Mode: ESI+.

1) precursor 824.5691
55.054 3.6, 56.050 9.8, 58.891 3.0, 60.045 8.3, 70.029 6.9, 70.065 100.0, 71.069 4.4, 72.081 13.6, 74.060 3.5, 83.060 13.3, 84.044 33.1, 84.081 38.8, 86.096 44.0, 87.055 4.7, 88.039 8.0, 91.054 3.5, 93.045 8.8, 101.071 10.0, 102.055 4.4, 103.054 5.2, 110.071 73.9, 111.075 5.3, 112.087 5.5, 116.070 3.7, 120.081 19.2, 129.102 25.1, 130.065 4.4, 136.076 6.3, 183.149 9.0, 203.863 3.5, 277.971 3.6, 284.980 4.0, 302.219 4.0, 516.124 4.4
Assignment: Small ions: 136.076 C8H10NO+, 129.102 C6H13N2O+, 120.081 C8H10N+, 112.087 C5H10N3+, 110.071 C5H8N3+, 103.054 C8H7+, 101.071 C4H9N2O+, 93.045 C5H5N2+, 88.039 C3H6NO2+, 86.096 C5H12N+, 84.081 C5H10N+, 84.044 C4H6NO+, 83.060 C4H7N2+, 72.081 C4H10N+, 70.065 C4H8N+, 70.029 C3H4NO+, 60.045 C2H6NO+, 56.050 C3H6N+. Possible markers: 120.081 (phenylalanine immonium), 110.071 (histidine immonium), 86.096 (leucine or isoleucine immonium). Retention 4.3 min.

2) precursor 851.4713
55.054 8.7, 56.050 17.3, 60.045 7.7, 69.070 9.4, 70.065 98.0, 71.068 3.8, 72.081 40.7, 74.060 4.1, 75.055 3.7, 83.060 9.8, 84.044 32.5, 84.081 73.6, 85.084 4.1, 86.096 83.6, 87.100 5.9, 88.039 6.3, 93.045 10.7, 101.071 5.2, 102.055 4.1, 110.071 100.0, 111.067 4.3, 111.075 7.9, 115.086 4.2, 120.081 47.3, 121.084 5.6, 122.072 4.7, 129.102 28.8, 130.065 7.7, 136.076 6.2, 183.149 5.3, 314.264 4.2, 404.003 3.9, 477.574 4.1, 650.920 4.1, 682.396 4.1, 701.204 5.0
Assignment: Small ions: 136.076 C8H10NO+, 130.065 C9H8N+, 129.102 C6H13N2O+, 120.081 C8H10N+, 110.071 C5H8N3+, 101.071 C4H9N2O+, 93.045 C5H5N2+, 88.039 C3H6NO2+, 86.096 C5H12N+, 84.081 C5H10N+, 84.044 C4H6NO+, 83.060 C4H7N2+, 72.081 C4H10N+, 70.065 C4H8N+, 69.070 C5H9+, 60.045 C2H6NO+, 56.050 C3H6N+, 55.054 C4H7+. Possible markers: 120.081 (phenylalanine immonium), 110.071 (histidine immonium), 86.096 (leucine or isoleucine immonium). Retention 4.4 min.

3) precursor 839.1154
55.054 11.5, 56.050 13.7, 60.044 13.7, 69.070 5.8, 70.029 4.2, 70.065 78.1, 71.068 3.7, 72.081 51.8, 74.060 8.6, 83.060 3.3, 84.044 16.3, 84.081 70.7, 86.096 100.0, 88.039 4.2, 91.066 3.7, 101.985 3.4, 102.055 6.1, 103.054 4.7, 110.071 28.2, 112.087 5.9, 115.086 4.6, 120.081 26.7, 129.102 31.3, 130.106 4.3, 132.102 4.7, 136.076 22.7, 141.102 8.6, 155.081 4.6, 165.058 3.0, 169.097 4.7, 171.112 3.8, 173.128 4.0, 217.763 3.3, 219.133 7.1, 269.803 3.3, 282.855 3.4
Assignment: Small ions: 141.102 C7H13N2O+, 136.076 C8H10NO+, 129.102 C6H13N2O+, 120.081 C8H10N+, 112.087 C5H10N3+, 110.071 C5H8N3+, 102.055 C4H8NO2+, 86.096 C5H12N+, 84.081 C5H10N+, 84.044 C4H6NO+, 74.060 C3H8NO+, 72.081 C4H10N+, 70.065 C4H8N+, 69.070 C5H9+, 60.044 C2H6NO+, 56.050 C3H6N+, 55.054 C4H7+. Possible markers: 136.076 (tyrosine immonium), 120.081 (phenylalanine immonium), 110.071 (histidine immonium). Retention 4.5 min.

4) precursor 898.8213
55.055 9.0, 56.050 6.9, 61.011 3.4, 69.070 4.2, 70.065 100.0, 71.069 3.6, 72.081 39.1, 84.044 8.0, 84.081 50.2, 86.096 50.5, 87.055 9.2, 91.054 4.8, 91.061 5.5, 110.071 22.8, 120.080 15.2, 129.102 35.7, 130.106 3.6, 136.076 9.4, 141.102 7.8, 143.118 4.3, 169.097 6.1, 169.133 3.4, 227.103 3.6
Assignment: Small ions: 169.097 C8H13N2O2+, 141.102 C7H13N2O+, 136.076 C8H10NO+, 129.102 C6H13N2O+, 120.080 C8H10N+, 110.071 C5H8N3+, 87.055 C3H7N2O+, 86.096 C5H12N+, 84.081 C5H10N+, 84.044 C4H6NO+, 72.081 C4H10N+, 70.065 C4H8N+, 56.050 C3H6N+, 55.055 C4H7+. Possible markers: 120.080 (phenylalanine immonium), 110.071 (histidine immonium), 86.096 (leucine or isoleucine immonium). Retention 4.6 min.

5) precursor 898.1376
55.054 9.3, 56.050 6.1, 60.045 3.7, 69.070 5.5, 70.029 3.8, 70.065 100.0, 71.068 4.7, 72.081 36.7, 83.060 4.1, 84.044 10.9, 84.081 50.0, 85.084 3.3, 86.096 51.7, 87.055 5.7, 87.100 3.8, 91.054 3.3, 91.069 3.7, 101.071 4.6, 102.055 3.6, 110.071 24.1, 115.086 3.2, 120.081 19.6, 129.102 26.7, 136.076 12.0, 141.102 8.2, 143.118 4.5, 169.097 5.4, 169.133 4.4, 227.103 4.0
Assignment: Small ions: 169.097 C8H13N2O2+, 141.102 C7H13N2O+, 136.076 C8H10NO+, 129.102 C6H13N2O+, 120.081 C8H10N+, 110.071 C5H8N3+, 87.055 C3H7N2O+, 86.096 C5H12N+, 84.081 C5H10N+, 84.044 C4H6NO+, 72.081 C4H10N+, 70.065 C4H8N+, 69.070 C5H9+, 56.050 C3H6N+, 55.054 C4H7+. Possible markers: 120.081 (phenylalanine immonium), 110.071 (histidine immonium), 86.096 (leucine or isoleucine immonium). Retention 4.7 min.

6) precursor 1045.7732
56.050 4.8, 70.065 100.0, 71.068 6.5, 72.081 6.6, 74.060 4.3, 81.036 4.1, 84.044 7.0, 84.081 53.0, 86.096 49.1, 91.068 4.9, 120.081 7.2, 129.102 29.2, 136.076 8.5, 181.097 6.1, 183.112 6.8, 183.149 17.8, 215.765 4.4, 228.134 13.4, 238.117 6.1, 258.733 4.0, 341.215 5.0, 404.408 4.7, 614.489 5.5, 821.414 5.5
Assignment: Small ions: 136.076 C8H10NO+, 129.102 C6H13N2O+, 120.081 C8H10N+, 86.096 C5H12N+, 84.081 C5H10N+, 84.044 C4H6NO+, 72.081 C4H10N+, 70.065 C4H8N+. Possible markers: 86.096 (leucine or isoleucine immonium), 84.081 (lysine or pipecolate immonium), 70.065 (proline immonium). Retention 4.7 min.

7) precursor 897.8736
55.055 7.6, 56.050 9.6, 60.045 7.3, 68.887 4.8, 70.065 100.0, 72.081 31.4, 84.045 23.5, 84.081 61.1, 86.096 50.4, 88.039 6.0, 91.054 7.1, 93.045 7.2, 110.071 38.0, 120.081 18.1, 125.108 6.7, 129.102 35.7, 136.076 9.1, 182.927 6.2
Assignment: Small ions: 136.076 C8H10NO+, 129.102 C6H13N2O+, 120.081 C8H10N+, 110.071 C5H8N3+, 93.045 C5H5N2+, 91.054 C7H7+, 88.039 C3H6NO2+, 86.096 C5H12N+, 84.081 C5H10N+, 84.045 C4H6NO+, 72.081 C4H10N+, 70.065 C4H8N+, 60.045 C2H6NO+, 56.050 C3H6N+, 55.055 C4H7+. Possible markers: 120.081 (phenylalanine immonium), 110.071 (histidine immonium), 86.096 (leucine or isoleucine immonium). Retention 4.9 min.

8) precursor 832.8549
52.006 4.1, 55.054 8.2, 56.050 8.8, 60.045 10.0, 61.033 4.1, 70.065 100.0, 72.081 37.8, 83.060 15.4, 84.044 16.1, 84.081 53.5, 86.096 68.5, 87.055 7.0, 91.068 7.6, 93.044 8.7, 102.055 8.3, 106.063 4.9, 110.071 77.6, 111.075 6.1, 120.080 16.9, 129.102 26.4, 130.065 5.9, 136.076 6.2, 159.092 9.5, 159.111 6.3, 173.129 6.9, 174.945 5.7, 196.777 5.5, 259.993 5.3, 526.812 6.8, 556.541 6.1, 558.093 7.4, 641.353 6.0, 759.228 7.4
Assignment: Small ions: 159.092 C10H11N2+, 136.076 C8H10NO+, 130.065 C9H8N+, 120.080 C8H10N+, 110.071 C5H8N3+, 102.055 C4H8NO2+, 93.044 C5H5N2+, 87.055 C3H7N2O+, 86.096 C5H12N+, 84.081 C5H10N+, 84.044 C4H6NO+, 83.060 C4H7N2+, 72.081 C4H10N+, 70.065 C4H8N+, 60.045 C2H6NO+, 56.050 C3H6N+, 55.054 C4H7+. Possible markers: 120.080 (phenylalanine immonium), 110.071 (histidine immonium), 86.096 (leucine or isoleucine immonium). Retention 4.9 min.

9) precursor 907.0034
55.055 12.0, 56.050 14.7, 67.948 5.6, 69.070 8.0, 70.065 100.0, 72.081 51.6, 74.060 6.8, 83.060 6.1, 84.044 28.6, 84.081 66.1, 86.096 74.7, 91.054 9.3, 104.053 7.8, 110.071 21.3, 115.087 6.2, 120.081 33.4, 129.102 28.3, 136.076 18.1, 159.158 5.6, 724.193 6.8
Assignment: Small ions: 129.102 C6H13N2O+, 120.081 C8H10N+, 110.071 C5H8N3+, 91.054 C7H7+, 86.096 C5H12N+, 84.081 C5H10N+, 84.044 C4H6NO+, 83.060 C4H7N2+, 74.060 C3H8NO+, 72.081 C4H10N+, 70.065 C4H8N+, 69.070 C5H9+, 56.050 C3H6N+, 55.055 C4H7+. Possible markers: 120.081 (phenylalanine immonium), 110.071 (histidine immonium), 86.096 (leucine or isoleucine immonium). Retention 4.9 min.

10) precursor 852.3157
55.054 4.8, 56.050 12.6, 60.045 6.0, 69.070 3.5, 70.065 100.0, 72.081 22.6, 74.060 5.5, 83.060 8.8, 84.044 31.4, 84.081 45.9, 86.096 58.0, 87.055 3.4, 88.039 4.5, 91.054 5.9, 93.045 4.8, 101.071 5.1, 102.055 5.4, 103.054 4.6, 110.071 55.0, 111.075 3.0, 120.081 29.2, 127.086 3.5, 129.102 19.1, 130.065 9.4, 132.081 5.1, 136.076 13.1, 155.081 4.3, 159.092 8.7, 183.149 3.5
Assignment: Small ions: 159.092 C10H11N2+, 136.076 C8H10NO+, 132.081 C9H10N+, 130.065 C9H8N+, 129.102 C6H13N2O+, 120.081 C8H10N+, 110.071 C5H8N3+, 102.055 C4H8NO2+, 101.071 C4H9N2O+, 91.054 C7H7+, 86.096 C5H12N+, 84.081 C5H10N+, 84.044 C4H6NO+, 83.060 C4H7N2+, 74.060 C3H8NO+, 72.081 C4H10N+, 70.065 C4H8N+, 60.045 C2H6NO+, 56.050 C3H6N+. Possible markers: 120.081 (phenylalanine immonium), 110.071 (histidine immonium), 86.096 (leucine or isoleucine immonium). Retention 5.0 min.

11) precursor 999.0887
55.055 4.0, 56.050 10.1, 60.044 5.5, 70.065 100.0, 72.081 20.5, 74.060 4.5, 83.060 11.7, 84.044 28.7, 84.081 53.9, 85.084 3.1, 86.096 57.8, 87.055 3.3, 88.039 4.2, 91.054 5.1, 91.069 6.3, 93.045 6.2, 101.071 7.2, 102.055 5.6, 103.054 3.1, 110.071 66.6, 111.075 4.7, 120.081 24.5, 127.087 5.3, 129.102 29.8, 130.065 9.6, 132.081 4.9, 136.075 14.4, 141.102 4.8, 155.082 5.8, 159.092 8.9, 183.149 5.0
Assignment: Small ions: 159.092 C10H11N2+, 155.082 C7H11N2O2+, 136.075 C8H10NO+, 130.065 C9H8N+, 129.102 C6H13N2O+, 127.087 C6H11N2O+, 120.081 C8H10N+, 110.071 C5H8N3+, 102.055 C4H8NO2+, 101.071 C4H9N2O+, 93.045 C5H5N2+, 91.054 C7H7+, 86.096 C5H12N+, 84.081 C5H10N+, 84.044 C4H6NO+, 83.060 C4H7N2+, 72.081 C4H10N+, 70.065 C4H8N+, 60.044 C2H6NO+, 56.050 C3H6N+. Possible markers: 120.081 (phenylalanine immonium), 110.071 (histidine immonium), 86.096 (leucine or isoleucine immonium). Retention 5.0 min.

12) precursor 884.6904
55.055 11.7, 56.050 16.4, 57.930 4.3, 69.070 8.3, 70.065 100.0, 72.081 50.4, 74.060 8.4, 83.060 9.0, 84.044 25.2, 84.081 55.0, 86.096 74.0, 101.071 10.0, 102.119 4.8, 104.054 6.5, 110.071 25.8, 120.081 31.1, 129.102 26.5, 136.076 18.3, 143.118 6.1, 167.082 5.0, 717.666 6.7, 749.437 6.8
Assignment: Small ions: 143.118 C7H15N2O+, 136.076 C8H10NO+, 129.102 C6H13N2O+, 120.081 C8H10N+, 110.071 C5H8N3+, 101.071 C4H9N2O+, 86.096 C5H12N+, 84.081 C5H10N+, 84.044 C4H6NO+, 83.060 C4H7N2+, 74.060 C3H8NO+, 72.081 C4H10N+, 70.065 C4H8N+, 69.070 C5H9+, 56.050 C3H6N+, 55.055 C4H7+. Possible markers: 136.076 (tyrosine immonium), 120.081 (phenylalanine immonium), 110.071 (histidine immonium). Retention 5.0 min.

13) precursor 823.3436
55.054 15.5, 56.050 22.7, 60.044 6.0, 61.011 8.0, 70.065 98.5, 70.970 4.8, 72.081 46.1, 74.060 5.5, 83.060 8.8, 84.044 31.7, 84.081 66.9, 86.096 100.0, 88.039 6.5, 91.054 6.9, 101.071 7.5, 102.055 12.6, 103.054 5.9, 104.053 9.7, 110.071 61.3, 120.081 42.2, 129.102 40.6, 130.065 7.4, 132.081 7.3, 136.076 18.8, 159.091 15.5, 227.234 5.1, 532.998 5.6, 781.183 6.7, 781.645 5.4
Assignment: Small ions: 159.091 C10H11N2+, 136.076 C8H10NO+, 132.081 C9H10N+, 130.065 C9H8N+, 129.102 C6H13N2O+, 120.081 C8H10N+, 110.071 C5H8N3+, 103.054 C8H7+, 102.055 C4H8NO2+, 101.071 C4H9N2O+, 91.054 C7H7+, 88.039 C3H6NO2+, 86.096 C5H12N+, 84.081 C5H10N+, 84.044 C4H6NO+, 83.060 C4H7N2+, 74.060 C3H8NO+, 72.081 C4H10N+, 70.065 C4H8N+, 60.044 C2H6NO+, 56.050 C3H6N+, 55.054 C4H7+. Possible markers: 159.091 (tryptophan immonium), 136.076 (tyrosine immonium), 120.081 (phenylalanine immonium). Retention 5.0 min.

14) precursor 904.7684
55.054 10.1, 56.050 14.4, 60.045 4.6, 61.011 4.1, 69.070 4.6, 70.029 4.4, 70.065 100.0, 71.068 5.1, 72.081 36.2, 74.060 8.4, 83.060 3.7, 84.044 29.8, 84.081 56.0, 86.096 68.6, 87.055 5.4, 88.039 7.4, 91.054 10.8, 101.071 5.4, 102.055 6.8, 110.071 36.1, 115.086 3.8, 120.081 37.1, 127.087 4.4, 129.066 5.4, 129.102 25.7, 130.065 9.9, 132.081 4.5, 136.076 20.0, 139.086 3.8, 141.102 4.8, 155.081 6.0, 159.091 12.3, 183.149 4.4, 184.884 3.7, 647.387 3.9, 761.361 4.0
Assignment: Small ions: 159.091 C10H11N2+, 155.081 C7H11N2O2+, 136.076 C8H10NO+, 130.065 C9H8N+, 129.102 C6H13N2O+, 129.066 C5H9N2O2+, 120.081 C8H10N+, 110.071 C5H8N3+, 102.055 C4H8NO2+, 101.071 C4H9N2O+, 91.054 C7H7+, 88.039 C3H6NO2+, 87.055 C3H7N2O+, 86.096 C5H12N+, 84.081 C5H10N+, 84.044 C4H6NO+, 74.060 C3H8NO+, 72.081 C4H10N+, 70.065 C4H8N+, 56.050 C3H6N+, 55.054 C4H7+. Possible markers: 136.076 (tyrosine immonium), 120.081 (phenylalanine immonium), 110.071 (histidine immonium). Retention 5.0 min.

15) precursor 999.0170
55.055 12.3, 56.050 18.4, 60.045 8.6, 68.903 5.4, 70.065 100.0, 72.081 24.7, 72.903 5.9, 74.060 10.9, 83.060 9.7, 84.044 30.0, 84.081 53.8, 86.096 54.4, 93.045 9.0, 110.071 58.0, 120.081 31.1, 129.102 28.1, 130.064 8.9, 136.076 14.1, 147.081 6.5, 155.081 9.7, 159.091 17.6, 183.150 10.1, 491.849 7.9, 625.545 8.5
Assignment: Small ions: 159.091 C10H11N2+, 155.081 C7H11N2O2+, 136.076 C8H10NO+, 129.102 C6H13N2O+, 120.081 C8H10N+, 110.071 C5H8N3+, 93.045 C5H5N2+, 86.096 C5H12N+, 84.081 C5H10N+, 84.044 C4H6NO+, 83.060 C4H7N2+, 74.060 C3H8NO+, 72.081 C4H10N+, 70.065 C4H8N+, 60.045 C2H6NO+, 56.050 C3H6N+, 55.055 C4H7+. Possible markers: 159.091 (tryptophan immonium), 120.081 (phenylalanine immonium), 110.071 (histidine immonium). Retention 5.1 min.

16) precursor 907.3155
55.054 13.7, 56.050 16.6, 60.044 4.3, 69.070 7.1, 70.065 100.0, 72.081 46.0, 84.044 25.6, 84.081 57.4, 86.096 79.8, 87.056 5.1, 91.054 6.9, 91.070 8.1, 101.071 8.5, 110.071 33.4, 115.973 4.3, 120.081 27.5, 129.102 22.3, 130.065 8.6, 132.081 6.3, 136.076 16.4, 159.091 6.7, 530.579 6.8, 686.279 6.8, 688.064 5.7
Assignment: Small ions: 159.091 C10H11N2+, 136.076 C8H10NO+, 132.081 C9H10N+, 130.065 C9H8N+, 129.102 C6H13N2O+, 120.081 C8H10N+, 110.071 C5H8N3+, 101.071 C4H9N2O+, 91.054 C7H7+, 87.056 C3H7N2O+, 86.096 C5H12N+, 84.081 C5H10N+, 84.044 C4H6NO+, 72.081 C4H10N+, 70.065 C4H8N+, 69.070 C5H9+, 56.050 C3H6N+, 55.054 C4H7+. Possible markers: 136.076 (tyrosine immonium), 120.081 (phenylalanine immonium), 110.071 (histidine immonium). Retention 5.1 min.

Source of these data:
Sample origin: Mus musculus
MS platform: Q Exactive
Material: feces
Genotype: Baat knockout
Extract: 70% methanol
Dataset: BAAT knockout mouse metabolome
Tags: Mouse, bile acid, BAAT
